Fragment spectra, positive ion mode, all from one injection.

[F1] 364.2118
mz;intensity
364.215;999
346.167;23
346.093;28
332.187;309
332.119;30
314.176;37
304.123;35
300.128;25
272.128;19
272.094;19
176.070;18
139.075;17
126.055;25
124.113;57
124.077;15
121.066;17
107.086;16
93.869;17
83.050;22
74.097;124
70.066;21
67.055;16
Best ion formula, uncertain: C20H30NO5+. RT = 143 s.
Peaks: 67.055: C5H7+; 70.066: C4H8N+; 74.097: C4H12N+; 83.050: C5H7O+; 107.086: C8H11+; 121.066: C8H9O+; 124.077: C7H10NO+; 124.113: C8H14N+; 126.055: C6H8NO2+; 139.075: C8H11O2+; 314.176: C19H24NO3+ loss of CH6O2; 332.187: C19H26NO4+ loss of CH4O; 364.215: C20H30NO5+ (precursor)

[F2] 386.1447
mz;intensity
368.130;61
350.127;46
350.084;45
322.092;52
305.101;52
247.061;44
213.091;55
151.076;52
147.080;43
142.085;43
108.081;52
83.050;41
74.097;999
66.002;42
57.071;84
Best ion formula, uncertain: C17H24NO9+. Another ion of the same compound would help confirm this. RT = 144 s.
Peaks: 57.071: C4H9+; 74.097: C4H12N+; 83.050: C5H7O+; 108.081: C7H10N+; 147.080: C10H11O+; 151.076: C9H11O2+; 213.091: C14H13O2+ loss of C3H11NO7

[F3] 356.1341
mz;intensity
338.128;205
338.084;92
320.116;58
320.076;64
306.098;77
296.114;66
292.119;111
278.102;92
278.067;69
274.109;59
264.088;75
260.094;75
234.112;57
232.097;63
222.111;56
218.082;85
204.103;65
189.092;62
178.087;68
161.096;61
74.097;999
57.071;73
C16H22NO8+; most likely C16H21NO8 as [M+H]+. No structure assigned. RT = 145 s.
Peaks: 57.071: C4H9+; 74.097: C4H12N+; 161.096: C11H13O+ loss of C5H9NO7; 178.087: C10H12NO2+ loss of C6H10O6; 189.092: C12H13O2+ loss of C4H9NO6; 204.103: C12H14NO2+ loss of C4H8O6; 218.082: C12H12NO3+ loss of C4H10O5; 232.097: C13H14NO3+ loss of C3H8O5; 264.088: C13H14NO5+ loss of C3H8O3; 278.067: C13H12NO6+ loss of C3H10O2; 278.102: C14H16NO5+ loss of C2H6O3; 292.119: C15H18NO5+ loss of CH2O2 + H2O; 296.114: C14H18NO6+ loss of C2H4O2; 306.098: C15H16NO6+ loss of CH6O2

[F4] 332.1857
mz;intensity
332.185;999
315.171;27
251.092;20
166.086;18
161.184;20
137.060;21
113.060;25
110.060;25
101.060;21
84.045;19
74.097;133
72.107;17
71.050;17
Best ion formula, uncertain: C19H26NO4+. RT = 146 s.
Peaks: 71.050: C4H7O+; 74.097: C4H12N+; 84.045: C4H6NO+; 101.060: C5H9O2+; 110.060: C6H8NO+; 113.060: C6H9O2+; 137.060: C8H9O2+ loss of C11H17NO2; 166.086: C9H12NO2+ loss of C10H14O2; 332.185: C19H26NO4+ (precursor)

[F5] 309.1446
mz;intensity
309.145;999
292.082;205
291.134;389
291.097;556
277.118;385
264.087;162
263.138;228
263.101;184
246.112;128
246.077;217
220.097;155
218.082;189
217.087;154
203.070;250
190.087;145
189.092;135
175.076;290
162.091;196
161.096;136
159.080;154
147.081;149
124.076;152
Best ion formula, uncertain: C15H21N2O5+. RT = 146 s.
Peaks: 124.076: C7H10NO+ loss of C8H11NO4; 147.081: C10H11O+ loss of C5H10N2O4; 159.080: C11H11O+ loss of C4H10N2O4; 161.096: C11H13O+ loss of C4H8N2O4; 162.091: C10H12NO+ loss of C5H9NO4; 175.076: C11H11O2+ loss of C4H10N2O3; 189.092: C12H13O2+ loss of C3H8N2O3; 190.087: C11H12NO2+ loss of C4H9NO3; 217.087: C13H13O3+ loss of C2H8N2O2; 218.082: C12H12NO3+ loss of C3H9NO2; 220.097: C12H14NO3+ loss of C3H7NO2; 246.077: C13H12NO4+ loss of C2H9NO; 264.087: C13H14NO5+ loss of C2H7N; 277.118: C14H17N2O4+ loss of CH4O; 291.134: C15H19N2O4+ loss of H2O; 309.145: C15H21N2O5+ (precursor)

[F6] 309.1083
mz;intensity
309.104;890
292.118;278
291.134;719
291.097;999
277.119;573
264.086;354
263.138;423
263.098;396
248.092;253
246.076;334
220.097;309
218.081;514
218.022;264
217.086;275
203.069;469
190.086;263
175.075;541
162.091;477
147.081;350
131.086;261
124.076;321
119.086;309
C14H17N2O6+; most likely C14H16N2O6 as [M+H]+. No structure assigned. A better scan would help confirm this. RT = 146 s.
Peaks: 119.086: C9H11+ loss of C5H6N2O6; 124.076: C7H10NO+ loss of C7H7NO5; 131.086: C10H11+ loss of C4H6N2O6; 147.081: C10H11O+ loss of C4H6N2O5; 175.075: C11H11O2+ loss of C3H6N2O4; 190.086: C11H12NO2+ loss of C3H5NO4; 217.086: C13H13O3+ loss of CH4N2O3; 218.022: C11H6O5+•; 218.081: C12H12NO3+ loss of C2H5NO3; 220.097: C12H14NO3+ loss of C2H3NO3; 246.076: C13H12NO4+ loss of CH5NO2; 248.092: C13H14NO4+ loss of CH3NO2

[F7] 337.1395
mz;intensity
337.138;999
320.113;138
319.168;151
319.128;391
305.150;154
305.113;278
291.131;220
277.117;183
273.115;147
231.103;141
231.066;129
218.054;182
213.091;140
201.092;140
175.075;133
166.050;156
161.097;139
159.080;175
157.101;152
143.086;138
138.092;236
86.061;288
Mass differences fit NH3 to 320.113. Fragments with one fitting formula: 166.050 C8H8NO3+, 157.101 C12H13+, 143.086 C11H11+, 138.092 C8H12NO+, 86.061 C4H8NO+. No confident formula. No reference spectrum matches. RT = 147 s

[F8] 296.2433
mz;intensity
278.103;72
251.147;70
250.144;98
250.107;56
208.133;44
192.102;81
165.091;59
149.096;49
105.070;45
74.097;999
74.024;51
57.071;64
Fragments with one fitting formula: 74.097 C4H12N+, 74.024 C2H4NO2+. No confident formula. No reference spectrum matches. RT = 147 s

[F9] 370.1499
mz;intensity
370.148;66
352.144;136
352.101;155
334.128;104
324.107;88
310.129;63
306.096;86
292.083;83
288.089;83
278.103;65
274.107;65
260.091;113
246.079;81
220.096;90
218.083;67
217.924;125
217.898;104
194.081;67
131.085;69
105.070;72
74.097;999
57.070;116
Best ion formula, uncertain: C17H24NO8+. Another ion of the same compound would help confirm this. RT = 149 s.
Peaks: 57.070: C4H9+; 105.070: C8H9+; 131.085: C10H11+; 194.081: C10H12NO3+ loss of C7H12O5; 218.083: C12H12NO3+ loss of C5H12O5; 260.091: C11H16O7+•; 278.103: C14H16NO5+ loss of C3H8O3; 292.083: C14H14NO6+ loss of C3H10O2; 310.129: C15H20NO6+ loss of C2H4O2; 370.148: C17H24NO8+ (precursor)

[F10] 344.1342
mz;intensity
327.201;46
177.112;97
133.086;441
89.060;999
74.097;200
Best ion formula, uncertain: C15H22NO8+. A better scan would help confirm this. RT = 149 s.
Peaks: 74.097: C4H12N+; 89.060: C4H9O2+; 133.086: C6H13O3+; 177.112: C8H17O4+ loss of C7H5NO4

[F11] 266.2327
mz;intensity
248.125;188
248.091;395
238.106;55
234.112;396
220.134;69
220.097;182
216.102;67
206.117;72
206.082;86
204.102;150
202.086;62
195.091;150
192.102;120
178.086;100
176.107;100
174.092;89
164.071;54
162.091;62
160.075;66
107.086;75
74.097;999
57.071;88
Best ion formula, uncertain: C13H32NO4+. This spectrum alone may not be enough to confirm it. RT = 149 s

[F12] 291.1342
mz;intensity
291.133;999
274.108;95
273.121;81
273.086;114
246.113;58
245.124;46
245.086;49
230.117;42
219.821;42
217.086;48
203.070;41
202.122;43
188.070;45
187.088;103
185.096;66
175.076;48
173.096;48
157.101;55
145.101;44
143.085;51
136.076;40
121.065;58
The ion is C15H19N2O4+. A better scan would help confirm this. RT = 153 s.
Peaks: 121.065: C8H9O+ loss of C7H10N2O3; 136.076: C8H10NO+ loss of C7H9NO3; 143.085: C11H11+ loss of C4H8N2O4; 145.101: C11H13+ loss of C4H6N2O4; 157.101: C12H13+ loss of C3H6N2O4; 173.096: C12H13O+ loss of C3H6N2O3; 175.076: C11H11O2+ loss of C4H8N2O2; 185.096: C13H13O+ loss of C2H6N2O3; 187.088: C11H11N2O+ loss of C4H8O3; 202.122: C13H16NO+ loss of C2H3NO3; 203.070: C12H11O3+ loss of C3H8N2O; 217.086: C13H13O3+ loss of C2H6N2O; 246.113: C14H16NO3+ loss of CH3NO; 274.108: C15H16NO4+ loss of NH3; 291.133: C15H19N2O4+ (precursor)

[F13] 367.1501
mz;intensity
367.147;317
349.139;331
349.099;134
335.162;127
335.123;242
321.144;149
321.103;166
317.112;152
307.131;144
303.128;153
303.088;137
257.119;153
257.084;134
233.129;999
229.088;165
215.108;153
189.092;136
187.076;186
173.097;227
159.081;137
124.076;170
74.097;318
Best ion formula, uncertain: C17H23N2O7+. A better scan would help confirm this. RT = 153 s.
Peaks: 74.097: C4H12N+; 124.076: C7H10NO+; 159.081: C11H11O+; 173.097: C12H13O+ loss of C5H10N2O6; 187.076: C12H11O2+ loss of C5H12N2O5; 189.092: C12H13O2+ loss of C5H10N2O5; 215.108: C14H15O2+ loss of C3H8N2O5; 233.129: C13H17N2O2+ loss of C4H6O5; 303.088: C16H15O6+ loss of CH8N2O; 307.131: C15H19N2O5+ loss of C2H4O2; 367.147: C17H23N2O7+ (precursor)

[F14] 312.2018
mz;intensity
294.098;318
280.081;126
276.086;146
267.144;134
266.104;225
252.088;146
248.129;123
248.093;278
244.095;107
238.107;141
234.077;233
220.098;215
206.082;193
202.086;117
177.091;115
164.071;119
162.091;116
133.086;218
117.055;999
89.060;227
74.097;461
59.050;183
Best ion formula, uncertain: C13H30NO7+. This spectrum alone may not be enough to confirm it. RT = 155 s

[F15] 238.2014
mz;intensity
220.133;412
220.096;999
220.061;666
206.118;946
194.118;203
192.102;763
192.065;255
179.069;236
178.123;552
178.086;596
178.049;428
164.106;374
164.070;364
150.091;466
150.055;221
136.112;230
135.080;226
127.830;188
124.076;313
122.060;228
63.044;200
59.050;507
Fragments with one fitting formula: 63.044 C2H7O2+. No confident formula. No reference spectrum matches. RT = 156 s

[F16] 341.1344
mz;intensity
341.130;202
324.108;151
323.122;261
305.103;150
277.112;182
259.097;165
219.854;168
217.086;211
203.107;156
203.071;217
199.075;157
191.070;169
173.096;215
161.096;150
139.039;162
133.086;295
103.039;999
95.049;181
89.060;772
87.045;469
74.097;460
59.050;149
C15H21N2O7+; most likely C15H17NO7 as [M+NH4]+. No structure assigned. RT = 157 s.
Peaks: 59.050: C3H7O+; 74.097: C4H12N+; 87.045: C4H7O2+; 89.060: C4H9O2+; 95.049: C6H7O+; 103.039: C4H7O3+; 133.086: C6H13O3+; 139.039: C7H7O3+; 161.096: C11H13O+ loss of C4H8N2O6; 173.096: C12H13O+ loss of C3H8N2O6; 191.070: C11H11O3+ loss of C4H10N2O4; 203.071: C12H11O3+ loss of C3H10N2O4; 203.107: C13H15O2+ loss of C2H6N2O5; 217.086: C13H13O3+ loss of C2H8N2O4; 324.108: C15H18NO7+ loss of NH3

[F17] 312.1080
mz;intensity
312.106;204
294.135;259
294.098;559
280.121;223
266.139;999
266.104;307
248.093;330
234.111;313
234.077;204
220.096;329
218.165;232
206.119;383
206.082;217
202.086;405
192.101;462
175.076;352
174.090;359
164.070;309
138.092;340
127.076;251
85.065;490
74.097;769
C14H18NO7+; most likely C14H17NO7 as [M+H]+. No structure assigned. RT = 159 s.
Peaks: 74.097: C4H12N+; 85.065: C5H9O+; 127.076: C7H11O2+ loss of C7H7NO5; 138.092: C8H12NO+ loss of C6H6O6; 175.076: C11H11O2+ loss of C3H7NO5; 202.086: C12H12NO2+ loss of C2H6O5; 206.082: C11H12NO3+ loss of C3H6O4; 206.119: C12H16NO2+ loss of C2H2O5; 234.077: C12H12NO4+ loss of C2H6O3; 248.093: C13H14NO4+ loss of CH2O2 + H2O; 266.104: C13H16NO5+ loss of CH2O2; 294.098: C14H16NO6+ loss of H2O; 312.106: C14H18NO7+ (precursor)

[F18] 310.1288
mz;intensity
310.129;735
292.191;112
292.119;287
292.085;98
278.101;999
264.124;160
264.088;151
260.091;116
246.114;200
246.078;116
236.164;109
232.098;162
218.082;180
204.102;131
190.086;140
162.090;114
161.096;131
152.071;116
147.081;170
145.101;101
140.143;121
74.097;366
C15H20NO6+; most likely C15H19NO6 as [M+H]+. No structure assigned. RT = 159 s.
Peaks: 74.097: C4H12N+; 145.101: C11H13+ loss of C4H7NO6; 147.081: C10H11O+ loss of C5H9NO5; 152.071: C8H10NO2+ loss of C7H10O4; 161.096: C11H13O+ loss of C4H7NO5; 190.086: C11H12NO2+ loss of C4H8O4; 204.102: C12H14NO2+ loss of C3H6O4; 218.082: C12H12NO3+ loss of C3H8O3; 232.098: C13H14NO3+ loss of C2H6O3; 246.078: C13H12NO4+ loss of C2H8O2; 246.114: C14H16NO3+ loss of CH2O2 + H2O; 264.088: C13H14NO5+ loss of C2H6O; 264.124: C14H18NO4+ loss of CH2O2; 292.119: C15H18NO5+ loss of H2O; 310.129: C15H20NO6+ (precursor)

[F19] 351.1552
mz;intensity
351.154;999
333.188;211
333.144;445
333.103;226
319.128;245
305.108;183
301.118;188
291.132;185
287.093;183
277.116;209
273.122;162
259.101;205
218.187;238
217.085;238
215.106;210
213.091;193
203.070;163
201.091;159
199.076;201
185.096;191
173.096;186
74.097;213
Fragments with one fitting formula: 173.096 C12H13O+, 74.097 C4H12N+. No confident formula. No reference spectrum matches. RT = 160 s

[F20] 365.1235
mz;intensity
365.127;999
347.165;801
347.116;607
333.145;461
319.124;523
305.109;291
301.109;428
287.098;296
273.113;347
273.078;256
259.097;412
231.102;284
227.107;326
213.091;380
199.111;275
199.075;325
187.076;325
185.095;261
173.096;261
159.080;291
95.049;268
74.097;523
The ion is C18H21O8+. A better scan would help confirm this. RT = 160 s

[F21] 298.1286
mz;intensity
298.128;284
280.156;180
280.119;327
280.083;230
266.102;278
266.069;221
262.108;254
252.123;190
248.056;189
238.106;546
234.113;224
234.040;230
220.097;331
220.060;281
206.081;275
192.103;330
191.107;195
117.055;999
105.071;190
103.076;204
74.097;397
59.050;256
C14H20NO6+; most likely C14H19NO6 as [M+H]+. No structure assigned. RT = 162 s.
Peaks: 59.050: C3H7O+; 74.097: C4H12N+; 103.076: C5H11O2+ loss of C9H9NO4; 105.071: C8H9+ loss of C6H11NO6; 117.055: C5H9O3+ loss of C9H11NO3; 191.107: C12H15O2+ loss of C2H5NO4; 192.103: C11H14NO2+ loss of C3H6O4; 206.081: C11H12NO3+ loss of C3H8O3; 220.060: C11H10NO4+ loss of C3H10O2; 220.097: C12H14NO3+ loss of C2H6O3; 234.113: C13H16NO3+ loss of CH2O2 + H2O; 252.123: C13H18NO4+ loss of CH2O2; 262.108: C14H16NO4+ loss of 2 H2O; 280.119: C14H18NO5+ loss of H2O; 298.128: C14H20NO6+ (precursor)

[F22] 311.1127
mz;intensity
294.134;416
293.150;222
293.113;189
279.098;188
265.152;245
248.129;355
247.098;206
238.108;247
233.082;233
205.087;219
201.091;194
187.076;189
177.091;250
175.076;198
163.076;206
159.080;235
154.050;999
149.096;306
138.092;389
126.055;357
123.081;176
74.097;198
C15H19O7+; most likely C15H18O7 as [M+H]+. No structure assigned. RT = 162 s

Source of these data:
Source given for the study: environmental samples
MS platform: Q Exactive HF
Preparation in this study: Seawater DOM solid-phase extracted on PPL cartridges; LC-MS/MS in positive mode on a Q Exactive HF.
Setting: ocean cast 43
Extract: PPL solid-phase extraction
Material: seawater dissolved organic matter
Method: LC-MS/MS positive mode, Q Exactive HF
Title: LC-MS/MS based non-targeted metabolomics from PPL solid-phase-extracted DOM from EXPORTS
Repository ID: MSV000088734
